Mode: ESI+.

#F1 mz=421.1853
107.0859:14 C8H11+
109.0650:11 C7H9O+
311.1642:15 C20H23O3+
315.1595:13 C19H23O4+
339.1595:15 C21H23O4+ (loss of CH6O4)
357.1698:20 C21H25O5+ (loss of CH2O2 + H2O)
375.1819:17
385.1633:14
403.1756:32 C22H27O7+ (loss of H2O)
421.1847:100 C22H29O8+ (precursor)
What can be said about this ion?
Ion C22H29O8+, likely [M+H]+ of C22H28O8; structure open. tR 387 s.
Possible structures for C22H28O8 [M+H]+ (probability): CC1CC12C(=O)C1=C(C(=O)C2O)C2(C)CCCC(C)(CC(=O)O)C2C(O)C1OC=O: 0.10 | not listed: 0.90

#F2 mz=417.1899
135.0802:51 C9H11O+
281.1534:48 C19H21O2+
337.1793:46 C22H25O3+ (loss of CH4O4)
355.1572:66
355.1894:76
373.1615:61
383.1465:49
383.1881:58
401.1515:100
401.2041:83
Which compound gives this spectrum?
The ion is C23H29O7+. A better scan would help confirm this. tR 396 s.

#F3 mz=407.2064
171.1166:42 C13H15+
283.1693:46 C19H23O2+
325.1799:45 C21H25O3+ (loss of CH6O4)
343.1604:52
343.1903:68 C21H27O4+ (loss of CH2O2 + H2O)
361.1616:48
371.1873:50
389.1527:100
389.2027:72
407.2086:96 C22H31O7+ (precursor)
Annotation?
Ion C22H31O7+, likely [M+H]+ of C22H30O7; structure open. tR 413 s.

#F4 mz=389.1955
283.1700:16 C19H23O2+
297.1844:13 C20H25O2+ (loss of C2H4O4)
325.1808:20 C21H25O3+ (loss of CH2O2 + H2O)
343.1533:15 C20H23O5+ (loss of C2H6O)
343.1912:17 C21H27O4+ (loss of CH2O2)
345.1686:14
353.1759:17 C22H25O4+ (loss of 2 H2O)
371.1472:18
371.1867:34 C22H27O5+ (loss of H2O)
389.1966:100 C22H29O6+ (precursor)
What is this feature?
Ion C22H29O6+, likely [M+H]+ of C22H28O6; structure open. tR 422 s.
Possible structures for C22H28O6 [M+H]+ (probability): Quassin, COC1=CC(C)C2CC3OC(=O)CC4C(C)=C(OC)C(=O)C(C2(C)C1=O)C34C: 0.14 | COC1=CC(C)C2CC3OC(=O)C=C4C(C)C5OCOC5C(C43C)C2(C)C1=O: 0.06 | not listed: 0.80

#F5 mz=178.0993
81.0701:4 C6H9+ (loss of C2H8ClNO)
83.0857:46 C6H11+ (loss of C2H6ClNO)
86.0602:10 C4H8NO+ (loss of C4H9Cl)
97.1013:65 C7H13+ (loss of CH4ClNO)
100.0758:6 C5H10NO+ (loss of C3H7Cl)
100.1121:9 C6H14N+ (loss of C2H3ClO)
107.0856:10
125.0962:30
142.1228:10 C8H16NO+ (loss of HCl)
178.0994:100 C8H17ClNO+ (precursor)
Best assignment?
Tentatively 8-chlorooctanamide, NC(=O)CCCCCCCCl (C8H16ClNO, [M+H]+). tR 398 s.
Possible structures for C8H16ClNO [M+H]+ (probability): 8-chlorooctanamide, NC(=O)CCCCCCCCl: 0.64 | not listed: 0.36

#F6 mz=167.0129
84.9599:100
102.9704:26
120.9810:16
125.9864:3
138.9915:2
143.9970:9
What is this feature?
Likely inorganic or metal-containing ion. tR 433 s.

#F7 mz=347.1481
255.1384:9 C17H19O2+ (loss of C2H4O4)
283.1338:10 C18H19O3+ (loss of CH2O2 + H2O)
283.1697:18
301.1441:12 C18H21O4+ (loss of CH2O2)
301.1801:14
303.1569:11
311.1651:10
329.1378:13 C19H21O5+ (loss of H2O)
329.1753:25
347.1474:100 C19H23O6+ (precursor)
Which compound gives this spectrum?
Ion C19H23O6+, likely [M+H]+ of C19H22O6; structure open. tR 402 s.

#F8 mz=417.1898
95.0858:6 C7H11+
119.0858:8 C9H11+
145.1013:6 C11H13+
173.0966:6 C12H13O+
265.1582:6 C19H21O+
353.1745:9 C22H25O4+ (loss of CH2O2 + H2O)
371.1866:8 C22H27O5+ (loss of CH2O2)
381.1700:6 C23H25O5+ (loss of 2 H2O)
399.1789:15
417.1896:100 C23H29O7+ (precursor)
Best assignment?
The ion is C23H29O7+. A better scan would help confirm this. tR 420 s.

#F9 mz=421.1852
107.0858:12 C8H11+
311.1640:15 C20H23O3+
339.1613:14
339.1949:14
357.1697:24 C21H25O5+ (loss of CH2O2 + H2O)
375.1828:15
385.1652:13 C22H25O6+ (loss of 2 H2O)
385.2083:13
403.1729:31
421.1850:100 C22H29O8+ (precursor)
Best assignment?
Best ion formula, uncertain: C22H29O8+. tR 415 s.

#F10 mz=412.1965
313.1438:31 C19H21O4+ (loss of CH9NO4)
317.1381:28 C18H21O5+ (loss of C2H9NO3)
331.1543:63 C19H23O5+ (loss of CH7NO3)
349.1652:56 C19H25O6+ (loss of CH5NO2)
359.1475:51
359.1858:36
371.1455:54
377.1574:100
377.2060:34
395.1685:59
Annotation?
Ion C20H30NO8+, likely [M+NH4]+ of C20H26O8; structure open. tR 391 s.

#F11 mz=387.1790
295.1688:5 C20H23O2+ (loss of C2H4O4)
323.1650:6 C21H23O3+ (loss of CH2O2 + H2O)
327.1611:4
341.1740:4 C21H25O4+ (loss of CH2O2)
341.2115:4
346.1712:6
351.1599:5 C22H23O4+ (loss of 2 H2O)
369.1672:12
369.2069:6
387.1791:100 C22H27O6+ (precursor)
Best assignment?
Best ion formula, uncertain: C22H27O6+. A better scan would help confirm this. tR 438 s.

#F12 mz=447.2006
93.0700:32 C7H9+
107.0858:34 C8H11+
119.0859:37 C9H11+
135.0805:33 C9H11O+
159.1172:39 C12H15+
341.1755:39 C21H25O4+
365.1744:38 C23H25O4+ (loss of CH6O4)
383.1865:52 C23H27O5+ (loss of CH2O2 + H2O)
411.1794:36 C24H27O6+ (loss of 2 H2O)
429.1928:100
Which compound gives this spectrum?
Best ion formula, uncertain: C24H31O8+. tR 384 s.

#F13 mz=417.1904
107.0861:42 C8H11+
109.0650:41 C7H9O+
171.1171:42 C13H15+
327.1602:40 C20H23O4+ (loss of C3H6O3)
355.1534:69 C21H23O5+ (loss of C2H6O2)
355.1915:50 C22H27O4+ (loss of CH2O3)
357.1692:42 C21H25O5+ (loss of C2H4O2)
373.1642:53 C21H25O6+ (loss of C2H4O)
401.1545:100
401.2069:57
Annotation?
Ion C23H29O7+, likely [M+H]+ of C23H28O7; structure open. A better scan would help confirm this. tR 375 s.

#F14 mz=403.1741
293.1542:5 C20H21O2+
297.1489:5 C19H21O3+
311.1641:5 C20H23O3+ (loss of C2H4O4)
339.1599:7 C21H23O4+ (loss of CH2O2 + H2O)
339.1969:4
341.1754:5 C21H25O4+ (loss of CH2O3)
357.1704:7 C21H25O5+ (loss of CH2O2)
385.1607:14
385.2084:8
403.1740:100 C22H27O7+ (precursor)
Identity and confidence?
The ion is C22H27O7+. A better scan would help confirm this. tR 398 s.

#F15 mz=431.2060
109.0649:37 C7H9O+
159.1173:43 C12H15+
197.1333:38 C15H17+
307.1715:37
349.1794:37 C23H25O3+ (loss of CH6O4)
367.1899:49 C23H27O4+ (loss of CH2O2 + H2O)
371.1488:39 C21H23O6+ (loss of C3H8O)
395.1836:43
413.1525:44
413.1980:100
What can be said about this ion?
The ion is C24H31O7+. tR 439 s.

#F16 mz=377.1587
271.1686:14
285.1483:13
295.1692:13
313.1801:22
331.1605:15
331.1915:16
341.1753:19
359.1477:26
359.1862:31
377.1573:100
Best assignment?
Mass differences fit H2O to 359.1477. No formula scored well. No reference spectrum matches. tR 423 s.

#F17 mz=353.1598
229.1230:17 C15H17O2+
243.1387:16 C16H19O2+
261.1492:17 C16H21O3+ (loss of C2H4O4)
289.1442:24 C17H21O4+ (loss of CH2O2 + H2O)
289.1803:17
307.1553:21
317.1751:19
335.1485:28 C18H23O6+ (loss of H2O)
335.1839:19
353.1592:100 C18H25O7+ (precursor)
Identity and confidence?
Ion C18H25O7+, likely [M+H]+ of C18H24O7; structure open. tR 407 s.

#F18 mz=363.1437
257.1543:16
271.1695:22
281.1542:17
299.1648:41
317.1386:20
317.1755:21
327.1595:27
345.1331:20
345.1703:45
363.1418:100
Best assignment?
Mass differences fit H2O to 345.1331, CH2O2 to 317.1386. No formula scored well. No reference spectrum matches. tR 375 s.

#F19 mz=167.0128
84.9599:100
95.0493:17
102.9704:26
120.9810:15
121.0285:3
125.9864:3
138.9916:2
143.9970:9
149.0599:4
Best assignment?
Likely inorganic or metal-containing ion. tR 403 s.

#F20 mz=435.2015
109.0650:45 C7H9O+
135.0807:43 C9H11O+
157.1015:46 C12H13+
343.1915:45 C21H27O4+ (loss of C2H4O4)
353.1750:58 C22H25O4+ (loss of CH6O4)
357.1689:46 C21H25O5+ (loss of C2H6O3)
371.1866:91 C22H27O5+ (loss of CH2O2 + H2O)
399.1791:66
417.1502:48
417.1940:100
Identity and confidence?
Ion C23H31O8+, likely [M+H]+ of C23H30O8; structure open. tR 404 s.

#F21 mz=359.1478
107.0857:5 C8H11+
239.1438:5 C17H19O+
267.1737:5
295.1693:9
313.1437:6
313.1800:10
323.1645:6
341.1375:8
341.1750:11
359.1469:100 C18H24NaO6+ (precursor)
Identity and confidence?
Best ion formula, uncertain: C18H24NaO6+. A better scan would help confirm this. tR 421 s.

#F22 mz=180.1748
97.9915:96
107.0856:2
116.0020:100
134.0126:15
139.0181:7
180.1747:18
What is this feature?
The ion is C12H22N+. A better scan would help confirm this. Some main peaks are unassigned, so the spectrum may be mixed. tR 446 s.

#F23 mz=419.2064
123.0805:25 C8H11O+
337.1806:25 C22H25O3+ (loss of CH6O4)
355.1512:30
355.1920:39
373.2028:25
383.1480:25
383.1879:28
401.1589:43
401.2039:53
419.2094:100 C23H31O7+ (precursor)
Best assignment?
The ion is C23H31O7+. tR 403 s.

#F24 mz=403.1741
107.0855:6 C8H11+
119.0856:5 C9H11+
173.0959:5 C12H13O+
311.1631:5
339.1961:7
357.2065:6
367.1921:5
385.1601:13
385.2060:11
403.1731:100 C22H27O7+ (precursor)
Identity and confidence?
The ion is C22H27O7+. A better scan would help confirm this. tR 424 s.

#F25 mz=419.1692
119.0858:6 C9H11+
295.1689:6 C20H23O2+
327.1597:7 C20H23O4+ (loss of C2H4O4)
355.1540:9 C21H23O5+ (loss of CH2O2 + H2O)
355.1906:8
373.1608:6
383.1893:7
401.1538:13
401.2025:9
419.1683:100 C22H27O8+ (precursor)
Which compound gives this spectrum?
Best ion formula, uncertain: C22H27O8+. tR 389 s.

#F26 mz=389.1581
169.1014:6 C13H13+
283.1694:7
311.1646:6
325.1800:9
343.1912:11
345.1703:7
353.1742:6
371.1470:7 C19H24NaO6+ (loss of H2O)
371.1855:20
389.1573:100 C19H26NaO7+ (precursor)
Best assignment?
Best ion formula, uncertain: C19H26NaO7+. A better scan would help confirm this. tR 420 s.

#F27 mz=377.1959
157.1019:25 C12H13+
285.1488:33 C18H21O3+ (loss of C3H8O3)
313.1431:38 C19H21O4+ (loss of C2H8O2)
313.1800:51 C20H25O3+ (loss of CH2O2 + H2O)
331.1538:33 C19H23O5+ (loss of C2H6O)
331.1903:25 C20H27O4+ (loss of CH2O2)
341.1747:43 C21H25O4+ (loss of 2 H2O)
359.1486:74
359.1862:57 C21H27O5+ (loss of H2O)
377.1963:100 C21H29O6+ (precursor)
What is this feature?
Ion C21H29O6+, likely [M+H]+ of C21H28O6; structure open. tR 419 s.

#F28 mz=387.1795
107.0855:4 C8H11+
173.0961:4 C12H13O+
183.1172:6 C14H15+
281.1543:5 C19H21O2+
295.1681:5
323.1637:6 C21H23O3+ (loss of CH2O2 + H2O)
341.1749:11 C21H25O4+ (loss of CH2O2)
351.1586:5 C22H23O4+ (loss of 2 H2O)
369.1687:10
387.1795:100 C22H27O6+ (precursor)
Identity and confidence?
Best ion formula, uncertain: C22H27O6+. tR 407 s.

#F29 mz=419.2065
107.0857:16 C8H11+
171.1168:16 C13H15+
337.1806:18 C22H25O3+ (loss of CH6O4)
341.1755:16 C21H25O4+ (loss of C2H6O3)
355.1909:31 C22H27O4+ (loss of CH2O2 + H2O)
373.2025:22
383.1865:23 C23H27O5+ (loss of 2 H2O)
401.1570:19
401.2014:44
419.2083:100 C23H31O7+ (precursor)
What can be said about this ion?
Ion C23H31O7+, likely [M+H]+ of C23H30O7; structure open. tR 438 s.

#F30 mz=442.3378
117.0911:100 C6H13O2+
175.1330:37 C9H19O3+
233.1754:13 C12H25O4+
361.2010:7
389.1967:7
401.1520:12
401.1964:7
407.1688:8
407.2081:8
425.3102:10 C21H45O8+ (loss of NH3)
Annotation?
Tentatively PPG (7), CC(O)COC(C)COC(C)COC(C)COC(C)COC(C)COC(C)CO (C21H44O8, [M+NH4]+). Likely class: Organooxygen compounds. tR 424 s.
Possible structures for C21H44O8 [M+NH4]+ (probability): PPG (7), CC(O)COC(C)COC(C)COC(C)COC(C)COC(C)COC(C)CO: 0.68 | CC(O)COCC(C)OCC(C)OCC(C)OCC(C)OCC(C)OCC(C)O: 0.04 | not listed: 0.28

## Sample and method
Source given for the study: environmental samples
Instrument: Q Exactive
Sample: material: dissolved organic matter from seawater (PPL extract); method: C18 reverse phase, Q Exactive, positive ESI; extract: solid phase extraction (PPL), methanol
Project: Lab ETNP 2017 and 2018
